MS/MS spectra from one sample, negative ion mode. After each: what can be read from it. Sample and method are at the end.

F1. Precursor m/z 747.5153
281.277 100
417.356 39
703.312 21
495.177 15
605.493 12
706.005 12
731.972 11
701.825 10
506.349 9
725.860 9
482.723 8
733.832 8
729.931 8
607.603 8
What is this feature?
Best ion formula, uncertain: C40H76O10P-. This scan alone may not settle the call. Much of the strong signal is not assigned to this ion. The spectrum may be mixed. Retention 5776 s. CE 35.

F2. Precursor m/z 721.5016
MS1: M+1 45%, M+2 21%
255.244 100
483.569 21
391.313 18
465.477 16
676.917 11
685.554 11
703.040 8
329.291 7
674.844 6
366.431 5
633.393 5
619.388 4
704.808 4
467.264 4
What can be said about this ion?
Best ion formula, uncertain: C38H74O10P-. This scan alone may not settle the call. Much of the strong signal is not assigned to this ion. Retention 5828 s. CE 35.

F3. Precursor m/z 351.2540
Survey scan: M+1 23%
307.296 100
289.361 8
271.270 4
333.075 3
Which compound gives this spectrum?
Best ion formula, uncertain: C21H35O4-. This scan alone may not settle the call. Much of the strong signal is not assigned to this ion. Retention 5837 s. CE 35.

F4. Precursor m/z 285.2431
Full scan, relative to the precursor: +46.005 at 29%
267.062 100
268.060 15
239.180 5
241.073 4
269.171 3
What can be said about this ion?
Best ion formula, uncertain: C17H33O3-. This scan alone may not settle the call. Much of the strong signal is not assigned to this ion. Retention 5937 s. CE 35.

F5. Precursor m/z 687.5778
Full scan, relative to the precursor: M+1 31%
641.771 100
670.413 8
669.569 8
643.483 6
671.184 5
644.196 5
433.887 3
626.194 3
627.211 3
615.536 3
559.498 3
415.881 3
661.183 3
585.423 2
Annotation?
Best ion formula, uncertain: C40H79O8-. Much of the strong signal is not assigned to this ion. Retention 5988 s. CE 35.

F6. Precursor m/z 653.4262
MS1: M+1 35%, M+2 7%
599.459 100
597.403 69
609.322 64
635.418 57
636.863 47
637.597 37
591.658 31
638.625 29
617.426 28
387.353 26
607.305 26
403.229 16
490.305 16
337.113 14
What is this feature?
Best ion formula, uncertain: C36H61O10-. Much of the strong signal is not assigned to this ion. Retention 6053 s. CE 35.

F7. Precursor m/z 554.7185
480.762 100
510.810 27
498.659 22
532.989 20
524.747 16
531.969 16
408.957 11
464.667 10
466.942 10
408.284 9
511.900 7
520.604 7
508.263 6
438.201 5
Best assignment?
Likely inorganic or metal-containing ion. Retention 6332 s. CE 35.

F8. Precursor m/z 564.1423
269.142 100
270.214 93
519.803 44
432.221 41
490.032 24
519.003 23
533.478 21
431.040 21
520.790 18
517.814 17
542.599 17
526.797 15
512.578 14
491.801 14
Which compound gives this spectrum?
Best ion formula, uncertain: C26H27O14-. The selected precursor is its M+1 isotope peak. The spectrum may be mixed. Retention 6340 s. CE 35.

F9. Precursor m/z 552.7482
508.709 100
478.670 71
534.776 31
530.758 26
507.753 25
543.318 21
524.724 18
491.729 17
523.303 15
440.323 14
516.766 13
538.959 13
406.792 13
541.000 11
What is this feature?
Likely inorganic or metal-containing ion. The spectrum may be mixed. Retention 6340 s. CE 35.

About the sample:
Listed for the study as a whole: Petroselinum crispum, blank sample
MS platform: LTQ-FT (Thermo Fisher Scientific)
Sample metadata: organism: Petroselinum crispum; cultivar: Paramount; tissue: root
Title: LC-MS analysis of parsley
